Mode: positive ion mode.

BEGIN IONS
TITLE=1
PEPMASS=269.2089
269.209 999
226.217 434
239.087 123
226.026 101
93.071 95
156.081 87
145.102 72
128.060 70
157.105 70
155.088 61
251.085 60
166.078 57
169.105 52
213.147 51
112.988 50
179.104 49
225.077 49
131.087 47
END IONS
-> Precursor loses C4H8 to 213.147. No confident formula. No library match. RT = 510 s Collision energy 15.

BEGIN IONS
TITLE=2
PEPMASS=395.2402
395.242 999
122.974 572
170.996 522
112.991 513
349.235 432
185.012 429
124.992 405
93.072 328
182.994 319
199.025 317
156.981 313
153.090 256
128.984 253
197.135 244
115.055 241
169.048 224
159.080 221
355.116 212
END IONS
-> Precursor loses CH2O2 to 349.235. Fragments with one fitting formula: 93.072 C7H9+. No confident formula. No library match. RT = 532 s Collision energy 15.

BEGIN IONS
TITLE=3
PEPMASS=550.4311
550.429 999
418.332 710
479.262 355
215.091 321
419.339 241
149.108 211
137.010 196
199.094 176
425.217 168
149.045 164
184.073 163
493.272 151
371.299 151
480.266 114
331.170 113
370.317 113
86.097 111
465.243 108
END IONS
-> Fragments with one fitting formula: 86.097 C5H12N+. No confident formula. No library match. RT = 539 s Collision energy 15.

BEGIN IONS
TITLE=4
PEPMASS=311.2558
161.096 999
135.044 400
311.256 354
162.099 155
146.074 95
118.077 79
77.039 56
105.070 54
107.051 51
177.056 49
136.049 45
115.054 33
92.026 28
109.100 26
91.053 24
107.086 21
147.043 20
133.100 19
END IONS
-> Fragments with one fitting formula: 105.070 C8H9+, 77.039 C6H5+. No confident formula. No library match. RT = 558 s Collision energy 15.

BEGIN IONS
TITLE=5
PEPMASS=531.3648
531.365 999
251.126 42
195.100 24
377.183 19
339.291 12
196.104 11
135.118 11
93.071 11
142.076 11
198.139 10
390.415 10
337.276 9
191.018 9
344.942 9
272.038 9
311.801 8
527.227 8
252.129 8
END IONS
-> Ion formula probably C30H52NaO6+. RT = 591 s Collision energy 15.
Annotated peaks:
m/z 531.365 C30H52NaO6+ (precursor)
m/z 337.276 C21H37O3+
m/z 251.126 C12H20NaO4+
m/z 195.100 C9H16NaO3+
m/z 135.118 C10H15+
m/z 93.071 C7H9+

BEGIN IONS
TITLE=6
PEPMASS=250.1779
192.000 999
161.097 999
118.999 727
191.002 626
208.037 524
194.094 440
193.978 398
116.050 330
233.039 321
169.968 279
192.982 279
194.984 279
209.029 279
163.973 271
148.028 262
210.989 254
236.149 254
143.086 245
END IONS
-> No confident formula. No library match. RT = 595 s Collision energy 15.

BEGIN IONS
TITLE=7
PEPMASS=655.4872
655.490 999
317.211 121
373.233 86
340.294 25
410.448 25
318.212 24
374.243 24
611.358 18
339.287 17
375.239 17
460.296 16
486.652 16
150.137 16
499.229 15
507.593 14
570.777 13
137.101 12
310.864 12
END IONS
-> Ranked ion formulas (unconfirmed): C34H68N2NaO8+ (59% of fragment height). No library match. RT = 670 s Collision energy 15.

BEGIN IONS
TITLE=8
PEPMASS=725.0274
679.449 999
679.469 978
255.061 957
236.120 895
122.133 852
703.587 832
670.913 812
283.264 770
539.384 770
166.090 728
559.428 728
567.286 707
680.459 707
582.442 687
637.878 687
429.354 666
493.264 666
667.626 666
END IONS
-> Likely multiply charged ion. This ion alone may not settle the call. The spectrum may be mixed. RT = 683 s Collision energy 15.

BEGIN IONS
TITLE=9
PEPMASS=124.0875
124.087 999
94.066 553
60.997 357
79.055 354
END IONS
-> Ion formula probably C6H10N3+. RT = 699 s Collision energy 15.

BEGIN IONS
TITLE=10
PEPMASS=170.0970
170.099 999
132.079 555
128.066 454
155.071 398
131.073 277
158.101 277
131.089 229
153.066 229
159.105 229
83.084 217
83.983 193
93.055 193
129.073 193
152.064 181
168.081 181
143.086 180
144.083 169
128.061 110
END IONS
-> Ion formula probably C12H12N+. Much of the strong signal is not assigned to this ion. RT = 704 s Collision energy 15.

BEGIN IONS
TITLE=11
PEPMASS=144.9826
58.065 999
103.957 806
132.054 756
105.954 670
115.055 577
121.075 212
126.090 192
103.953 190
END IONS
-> No confident formula. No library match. RT = 719 s Collision energy 15.

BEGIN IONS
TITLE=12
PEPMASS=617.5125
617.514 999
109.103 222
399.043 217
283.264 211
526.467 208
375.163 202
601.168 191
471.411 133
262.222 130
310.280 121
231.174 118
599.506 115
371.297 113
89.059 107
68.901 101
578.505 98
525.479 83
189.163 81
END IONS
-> Precursor loses H2O to 599.506. Fragments with one fitting formula: 109.103 C8H13+, 89.059 C4H9O2+. Commonly read as 89.059 (polyethylene glycol unit), though other structures fit. No confident formula. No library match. RT = 720 s Collision energy 15.

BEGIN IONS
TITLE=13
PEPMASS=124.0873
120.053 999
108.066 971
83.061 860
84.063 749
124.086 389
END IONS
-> Ion formula probably C6H10N3+. This scan alone may not settle the call. Much of the strong signal is not assigned to this ion. RT = 723 s Collision energy 15.

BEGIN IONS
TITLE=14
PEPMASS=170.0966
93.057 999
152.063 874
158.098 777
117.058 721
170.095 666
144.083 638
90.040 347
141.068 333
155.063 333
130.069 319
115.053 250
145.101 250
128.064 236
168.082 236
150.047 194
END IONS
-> Ranked ion formulas (unconfirmed): C12H12N+ (50% of fragment height). If right, neutral C12H11N, [M+H]+. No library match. RT = 732 s Collision energy 15.

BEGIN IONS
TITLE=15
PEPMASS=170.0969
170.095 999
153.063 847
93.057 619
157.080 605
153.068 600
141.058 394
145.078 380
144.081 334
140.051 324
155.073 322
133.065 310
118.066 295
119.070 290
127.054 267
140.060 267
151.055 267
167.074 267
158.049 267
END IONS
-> Ion formula probably C12H12N+. This scan alone may not settle the call. RT = 748 s Collision energy 15.

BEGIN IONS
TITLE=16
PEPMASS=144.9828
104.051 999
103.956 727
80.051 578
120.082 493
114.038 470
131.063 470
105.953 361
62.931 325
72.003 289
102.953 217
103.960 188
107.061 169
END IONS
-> No confident formula. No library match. RT = 767 s Collision energy 15.

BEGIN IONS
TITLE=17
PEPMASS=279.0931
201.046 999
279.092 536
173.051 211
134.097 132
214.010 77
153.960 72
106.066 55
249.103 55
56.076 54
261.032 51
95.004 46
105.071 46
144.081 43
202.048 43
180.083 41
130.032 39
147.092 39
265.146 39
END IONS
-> Tentatively Triphenylphosphine oxide, O=P(c1ccccc1)(c1ccccc1)c1ccccc1 (C18H15OP, [M+H]+). Likely class: Benzene and substituted derivatives. RT = 777 s Collision energy 15.
Structure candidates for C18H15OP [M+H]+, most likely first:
0.58 Triphenylphosphine oxide, O=P(c1ccccc1)(c1ccccc1)c1ccccc1
0.42 not listed
Annotated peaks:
m/z 279.092 C18H16OP+ (precursor)
m/z 201.046 C12H10OP+ (loss of C6H6)

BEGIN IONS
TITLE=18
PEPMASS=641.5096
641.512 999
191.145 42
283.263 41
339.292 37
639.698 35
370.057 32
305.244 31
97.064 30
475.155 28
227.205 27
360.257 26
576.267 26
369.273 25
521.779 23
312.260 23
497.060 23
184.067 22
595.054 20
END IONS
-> Ion formula probably C39H70NaO5+. This scan alone may not settle the call. RT = 780 s Collision energy 15.

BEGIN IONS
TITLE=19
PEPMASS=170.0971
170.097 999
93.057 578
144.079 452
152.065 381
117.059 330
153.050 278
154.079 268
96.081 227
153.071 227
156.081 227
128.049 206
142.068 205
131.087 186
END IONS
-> Ion formula probably C12H12N+. RT = 780 s Collision energy 15.
Annotated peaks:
m/z 170.097 C12H12N+ (precursor)
m/z 156.081 C11H10N+ (loss of CH2)
m/z 153.071 C12H9+ (loss of NH3)
m/z 131.087 C10H11+ (loss of C2HN)
m/z 128.049 C9H6N+ (loss of C3H6)

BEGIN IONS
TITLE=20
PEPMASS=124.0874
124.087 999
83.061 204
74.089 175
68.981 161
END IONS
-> Ion formula probably C6H10N3+. This scan alone may not settle the call. RT = 783 s Collision energy 15.

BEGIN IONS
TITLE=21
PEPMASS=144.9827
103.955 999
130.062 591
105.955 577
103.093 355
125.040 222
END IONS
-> Likely inorganic or metal-containing ion. This scan alone may not settle the call. RT = 784 s Collision energy 15.

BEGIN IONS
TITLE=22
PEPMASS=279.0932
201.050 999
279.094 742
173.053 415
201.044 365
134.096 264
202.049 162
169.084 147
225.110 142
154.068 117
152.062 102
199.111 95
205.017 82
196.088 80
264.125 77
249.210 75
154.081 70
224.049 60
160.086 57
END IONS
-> Ion formula probably C18H16OP+. Much of the strong signal is not assigned to this ion. RT = 789 s Collision energy 15.

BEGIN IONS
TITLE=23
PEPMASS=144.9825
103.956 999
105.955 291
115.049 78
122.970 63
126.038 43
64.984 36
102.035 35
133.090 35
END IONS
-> Likely inorganic or metal-containing ion. This scan alone may not settle the call. RT = 793 s Collision energy 15.

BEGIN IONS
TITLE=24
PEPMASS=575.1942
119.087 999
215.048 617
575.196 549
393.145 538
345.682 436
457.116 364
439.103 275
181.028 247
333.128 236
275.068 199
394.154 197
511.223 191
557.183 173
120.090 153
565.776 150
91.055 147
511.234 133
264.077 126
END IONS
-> Precursor loses H2O to 557.183. Fragments with one fitting formula: 119.087 C9H11+, 91.055 C7H7+. No confident formula. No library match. RT = 813 s Collision energy 15.

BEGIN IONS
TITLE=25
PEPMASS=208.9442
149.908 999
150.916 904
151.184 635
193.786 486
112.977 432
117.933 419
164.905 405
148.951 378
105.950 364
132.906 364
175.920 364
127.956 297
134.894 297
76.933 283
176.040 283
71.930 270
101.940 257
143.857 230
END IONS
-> Likely inorganic or metal-containing ion. This scan alone may not settle the call. RT = 834 s Collision energy 15.

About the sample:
Mass spectrometer: Waters SYNAPT G2-S
